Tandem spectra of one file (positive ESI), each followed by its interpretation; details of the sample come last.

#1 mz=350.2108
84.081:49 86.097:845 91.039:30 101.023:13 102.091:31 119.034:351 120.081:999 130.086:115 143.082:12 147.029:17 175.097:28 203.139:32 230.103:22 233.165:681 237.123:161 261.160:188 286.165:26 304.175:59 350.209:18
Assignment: Small ions: 120.081 C8H10N+, 86.097 C5H12N+. Candidate ion formulas, none certain: C15H32N3O4S+, score 0.12. tR 2.0 min.

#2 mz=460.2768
86.097:999[C5H12N+] 87.055:28 132.102:153[C6H14NO2+] 138.055:25 141.103:27 155.082:21 155.118:23 170.093:28 171.076:25 182.117:27 183.113:193[C9H15N2O2+] 186.113:33 187.144:39 188.103:30 197.128:57[C10H17N2O2+] 200.138:86 211.108:164[C10H15N2O3+] 215.139:328[C10H19N2O3+] 216.098:117[C8H14N3O4+] 228.135:444[C10H18N3O3+] 233.149:400[C10H21N2O4+] 243.134:33 245.186:36 268.129:28 283.178:32 284.160:87[C13H22N3O4+] 289.125:23 311.171:42[C14H23N4O4+] 312.155:75[C14H22N3O5+] 329.181:392[C14H25N4O5+] 330.165:113[C14H24N3O6+] 347.194:28 379.233:35 406.232:26 425.239:95[C20H33N4O6+ (H2O + NH3 lost)] 442.266:236[C20H36N5O6+ (H2O lost)]
Assignment: [M+H]+ of C20H37N5O7; a weak lead is CCC(C)C(NC(=O)C(NC(=O)C(CC(N)=O)NC(=O)C(N)CC(C)C)C(C)O)C(=O)O or something close to it. Class: Polypeptides. Confidence 0.52. tR 2.0 min.
Candidates for C20H37N5O7 [M+H]+, with the chance of each: CCC(C)C(NC(=O)C(NC(=O)C(CC(N)=O)NC(=O)C(N)CC(C)C)C(C)O)C(=O)O (0.15) | CC(C)CC(N)C(=O)NC(CC(N)=O)C(=O)NC(C(=O)NC(CC(C)C)C(=O)O)C(C)O (in silico) (0.04) | none of these (0.81)

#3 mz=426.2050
75.027:100[C3H7S+] 86.097:470[C5H12N+] 91.054:30 111.046:19 116.071:147[C5H10NO2+] 120.081:591[C8H10N+] 124.969:20 131.047:19 136.076:25 140.068:24 147.844:21 149.027:99[C5H9O3S+] 154.086:22 166.054:999[C5H12NO3S+] 178.025:24 178.086:33 199.093:24 213.124:101[C10H17N2O3+] 214.086:25 214.127:96[C11H20NOS+] 224.092:102[C11H14NO4+] 233.165:325[C14H21N2O+] 249.124:137[C13H17N2O3+] 261.160:101[C15H21N2O2+] 263.138:24 264.122:29 265.127:37 267.120:28 313.121:291[C14H21N2O4S+] 313.154:47[C18H21N2O3+] 342.154:248 390.173:352 408.182:24
Assignment: C20H32N3O5S+; most likely C20H31N3O5S as [M+H]+. No structure assigned. Class: Polypeptides. Confidence 0.84. tR 2.0 min.
Candidates for C20H31N3O5S [M+H]+, with the chance of each: CC(C)CC(N)C(=O)NC(Cc1ccccc1)C(=O)NC(CCS(C)=O)C(=O)O (in silico) (0.05) | CCC(C)C(N)C(=O)NC(Cc1ccccc1)C(=O)NC(CCS(C)=O)C(=O)O (in silico) (0.04) | CSCC(O)C(NC(=O)C(Cc1ccccc1)NC(=O)C(N)CC(C)C)C(=O)O (in silico) (0.03) | none of these (0.88)

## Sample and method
Organism or sample type: Amycolatopsis
MS platform: Q-Exactive
Study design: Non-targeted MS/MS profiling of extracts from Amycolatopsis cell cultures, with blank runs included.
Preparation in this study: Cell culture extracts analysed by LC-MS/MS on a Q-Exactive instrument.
Material: cell culture extract
Method: Q-Exactive LC-MS/MS
Dataset: Amycolatopsis Extracts
Repository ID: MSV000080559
